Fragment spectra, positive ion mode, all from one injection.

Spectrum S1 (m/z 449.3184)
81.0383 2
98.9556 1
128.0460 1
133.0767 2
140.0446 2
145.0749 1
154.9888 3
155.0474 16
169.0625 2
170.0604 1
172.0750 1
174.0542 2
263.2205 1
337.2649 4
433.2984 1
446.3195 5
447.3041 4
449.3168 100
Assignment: Fragments with one fitting formula: 140.0446 C5H6N3O2+. RT 349 s.

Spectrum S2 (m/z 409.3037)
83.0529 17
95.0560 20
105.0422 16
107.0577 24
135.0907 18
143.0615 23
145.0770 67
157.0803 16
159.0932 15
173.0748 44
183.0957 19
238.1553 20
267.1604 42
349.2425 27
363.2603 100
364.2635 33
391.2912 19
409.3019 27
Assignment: Precursor loses H2O to 391.2912, C2H6O to 363.2603. RT 351 s.

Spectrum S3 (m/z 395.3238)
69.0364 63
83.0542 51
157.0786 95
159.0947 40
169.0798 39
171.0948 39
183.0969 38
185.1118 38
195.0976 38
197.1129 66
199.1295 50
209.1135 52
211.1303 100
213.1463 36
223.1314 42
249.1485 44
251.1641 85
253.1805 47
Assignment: No annotation. RT 354 s.

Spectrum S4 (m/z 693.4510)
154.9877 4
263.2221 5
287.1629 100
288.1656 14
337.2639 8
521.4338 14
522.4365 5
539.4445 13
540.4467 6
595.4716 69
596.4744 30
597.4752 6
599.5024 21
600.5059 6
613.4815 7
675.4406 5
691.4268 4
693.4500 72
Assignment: Precursor loses H3PO4 to 595.4716. C39H66O8P+; most likely C39H65O8P as [M+H]+. No structure assigned. A better scan would help confirm this. Confidence 0.71. RT 356 s.

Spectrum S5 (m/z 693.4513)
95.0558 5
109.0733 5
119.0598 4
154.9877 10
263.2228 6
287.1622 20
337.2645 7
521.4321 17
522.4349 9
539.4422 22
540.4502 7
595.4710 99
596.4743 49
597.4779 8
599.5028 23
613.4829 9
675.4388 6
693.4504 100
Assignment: Precursor loses H3PO4 to 595.4710. C39H66O8P+; most likely C39H65O8P as [M+H]+. No structure assigned. A better scan would help confirm this. Confidence 0.71. RT 358 s.

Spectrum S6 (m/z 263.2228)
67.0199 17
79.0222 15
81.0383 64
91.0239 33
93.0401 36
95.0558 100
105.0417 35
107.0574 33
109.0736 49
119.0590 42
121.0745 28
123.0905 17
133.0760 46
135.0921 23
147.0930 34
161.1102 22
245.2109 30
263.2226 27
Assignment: Precursor loses H2O to 245.2109. Ion formula probably C14H31O4+. May be an in-source fragment. Much of the strong signal is not assigned to this ion. RT 362 s.

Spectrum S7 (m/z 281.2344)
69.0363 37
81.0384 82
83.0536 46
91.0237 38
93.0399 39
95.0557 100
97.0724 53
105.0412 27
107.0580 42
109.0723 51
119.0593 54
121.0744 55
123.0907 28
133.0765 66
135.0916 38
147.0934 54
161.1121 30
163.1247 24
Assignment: Fragments with one fitting formula: 135.0916 C8H11N2+. RT 366 s.

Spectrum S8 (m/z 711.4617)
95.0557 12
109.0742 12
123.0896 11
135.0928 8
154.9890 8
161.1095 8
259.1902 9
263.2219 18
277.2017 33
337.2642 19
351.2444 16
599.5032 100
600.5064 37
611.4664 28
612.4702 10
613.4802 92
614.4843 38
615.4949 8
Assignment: No annotation. RT 369 s.

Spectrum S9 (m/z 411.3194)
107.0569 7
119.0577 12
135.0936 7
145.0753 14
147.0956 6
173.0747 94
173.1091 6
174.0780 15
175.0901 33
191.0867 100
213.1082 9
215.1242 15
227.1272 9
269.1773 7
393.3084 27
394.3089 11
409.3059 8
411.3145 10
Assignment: Precursor loses H2O to 393.3084. Fragments with one fitting formula: 145.0753 C9H9N2+. RT 383 s.

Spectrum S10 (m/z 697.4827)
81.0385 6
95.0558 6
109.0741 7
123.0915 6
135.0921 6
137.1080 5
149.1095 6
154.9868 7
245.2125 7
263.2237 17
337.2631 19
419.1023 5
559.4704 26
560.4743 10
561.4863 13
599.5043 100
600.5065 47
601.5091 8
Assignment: Precursor loses H3PO4 to 599.5043. Likely the lipid PA 36:4 (C39H69O8P, [M+H]+). Confidence 0.86. RT 386 s.

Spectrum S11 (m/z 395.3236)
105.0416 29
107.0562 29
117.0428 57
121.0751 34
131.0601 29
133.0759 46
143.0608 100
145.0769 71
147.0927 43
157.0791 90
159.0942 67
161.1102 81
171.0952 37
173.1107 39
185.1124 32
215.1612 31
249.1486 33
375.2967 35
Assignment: Fragments with one fitting formula: 143.0608 C9H7N2+, 133.0759 C8H9N2+, 131.0601 C8H7N2+. RT 389 s.

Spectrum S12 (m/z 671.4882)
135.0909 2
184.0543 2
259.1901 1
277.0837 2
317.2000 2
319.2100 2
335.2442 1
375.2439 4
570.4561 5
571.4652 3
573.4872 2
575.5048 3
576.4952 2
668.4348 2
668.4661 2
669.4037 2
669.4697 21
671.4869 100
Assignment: Fragments with one fitting formula: 135.0909 C8H11N2+. RT 389 s.

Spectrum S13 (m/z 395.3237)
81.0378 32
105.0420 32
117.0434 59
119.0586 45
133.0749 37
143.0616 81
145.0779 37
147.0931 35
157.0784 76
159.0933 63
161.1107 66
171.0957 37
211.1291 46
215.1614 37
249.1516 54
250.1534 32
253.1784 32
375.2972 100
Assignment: Unassigned. RT 390 s.

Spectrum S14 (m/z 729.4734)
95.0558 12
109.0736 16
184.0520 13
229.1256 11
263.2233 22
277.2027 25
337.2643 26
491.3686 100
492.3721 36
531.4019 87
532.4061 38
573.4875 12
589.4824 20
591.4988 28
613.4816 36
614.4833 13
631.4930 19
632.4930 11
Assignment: Precursor loses H3PO4 to 631.4930. Ion formula probably C39H70O10P+. This ion alone may not settle the call. Confidence 0.53. RT 391 s.

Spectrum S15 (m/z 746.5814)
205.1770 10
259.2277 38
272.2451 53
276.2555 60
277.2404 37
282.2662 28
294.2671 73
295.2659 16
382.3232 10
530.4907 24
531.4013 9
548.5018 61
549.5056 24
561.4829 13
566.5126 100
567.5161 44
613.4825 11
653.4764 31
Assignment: A weak lead: HexCer 35:1;O4, C41H79NO10, [M+H]+. Confidence 0.51. RT 392 s.

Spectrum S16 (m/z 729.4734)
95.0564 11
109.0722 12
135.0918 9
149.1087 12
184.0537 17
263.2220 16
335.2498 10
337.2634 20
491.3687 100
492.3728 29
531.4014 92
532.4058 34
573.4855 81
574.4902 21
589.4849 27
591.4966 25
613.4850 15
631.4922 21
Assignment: Precursor loses H3PO4 to 631.4922. Fragments with one fitting formula: 135.0918 C8H11N2+. RT 394 s.

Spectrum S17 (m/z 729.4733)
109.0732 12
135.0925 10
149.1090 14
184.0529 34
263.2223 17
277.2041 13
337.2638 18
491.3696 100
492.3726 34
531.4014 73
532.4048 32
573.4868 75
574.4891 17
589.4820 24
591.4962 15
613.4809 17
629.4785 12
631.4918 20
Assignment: Ion formula probably C39H70O10P+. This ion alone may not settle the call. Confidence 0.58. RT 395 s.

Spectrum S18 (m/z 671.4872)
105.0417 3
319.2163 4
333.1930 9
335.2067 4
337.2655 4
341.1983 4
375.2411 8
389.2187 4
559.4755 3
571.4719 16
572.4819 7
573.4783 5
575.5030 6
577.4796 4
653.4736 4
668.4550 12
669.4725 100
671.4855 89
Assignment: Unassigned. RT 401 s.

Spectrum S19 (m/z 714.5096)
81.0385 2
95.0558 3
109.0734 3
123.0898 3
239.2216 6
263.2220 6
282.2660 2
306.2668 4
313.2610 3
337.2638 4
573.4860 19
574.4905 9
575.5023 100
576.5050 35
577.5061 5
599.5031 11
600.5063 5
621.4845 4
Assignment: Likely the lipid PE 34:3 (C39H72NO8P, [M+H]+). Confidence 0.88. RT 402 s.

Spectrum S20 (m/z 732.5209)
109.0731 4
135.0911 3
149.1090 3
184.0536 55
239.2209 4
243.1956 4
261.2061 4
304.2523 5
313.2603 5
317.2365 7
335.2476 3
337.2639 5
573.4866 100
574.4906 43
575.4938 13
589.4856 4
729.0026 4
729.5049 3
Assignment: Ion formula probably C39H75NO9P+. This ion alone may not settle the call. RT 402 s.

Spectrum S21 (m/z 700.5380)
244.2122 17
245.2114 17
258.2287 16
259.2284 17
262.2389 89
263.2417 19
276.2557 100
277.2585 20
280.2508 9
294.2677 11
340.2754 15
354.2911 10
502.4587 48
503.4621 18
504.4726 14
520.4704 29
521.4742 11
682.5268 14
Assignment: Precursor loses H2O to 682.5268, C6H12O6 to 520.4704. Ion formula probably C39H74NO9+. Confidence 0.68. RT 403 s.

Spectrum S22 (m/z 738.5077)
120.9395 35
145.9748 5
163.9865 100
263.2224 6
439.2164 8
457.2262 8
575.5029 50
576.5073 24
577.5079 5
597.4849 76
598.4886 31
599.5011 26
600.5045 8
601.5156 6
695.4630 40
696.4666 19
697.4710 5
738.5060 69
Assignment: Precursor loses C2H8NO4P to 597.4849. Ion formula probably C41H73NO8P+. This ion alone may not settle the call. Confidence 0.83. RT 405 s.

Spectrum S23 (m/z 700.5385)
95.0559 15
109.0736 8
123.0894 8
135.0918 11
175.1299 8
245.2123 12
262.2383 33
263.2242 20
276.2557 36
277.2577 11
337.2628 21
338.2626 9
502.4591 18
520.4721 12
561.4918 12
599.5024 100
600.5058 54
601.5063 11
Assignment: Precursor loses C6H12O6 to 520.4721. Fragments with one fitting formula: 135.0918 C8H11N2+. RT 405 s.

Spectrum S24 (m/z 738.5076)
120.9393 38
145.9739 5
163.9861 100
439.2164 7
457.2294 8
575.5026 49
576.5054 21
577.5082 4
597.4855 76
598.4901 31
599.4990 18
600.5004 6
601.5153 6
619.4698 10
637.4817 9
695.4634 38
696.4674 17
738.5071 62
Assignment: Precursor loses C2H8NO4P to 597.4855. Likely the lipid PE 34:2 (C39H74NO8P, [M+Na]+). This ion alone may not settle the call. Confidence 0.74. RT 406 s.

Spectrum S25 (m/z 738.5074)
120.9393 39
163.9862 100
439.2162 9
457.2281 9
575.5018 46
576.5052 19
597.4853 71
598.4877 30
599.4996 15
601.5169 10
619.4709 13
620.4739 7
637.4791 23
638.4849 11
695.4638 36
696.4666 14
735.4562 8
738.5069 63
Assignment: Precursor loses C2H8NO4P to 597.4853. Likely the lipid PE 34:2 (C39H74NO8P, [M+Na]+). This ion alone may not settle the call. Confidence 0.74. RT 408 s.

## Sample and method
Species: Agaricus semotus
MS platform: impact HD
Material: mushroom fruiting body tissue
Setting: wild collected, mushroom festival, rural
Extract: methanol
Project: Mount Pisgah Mushrooms 2019 Samples
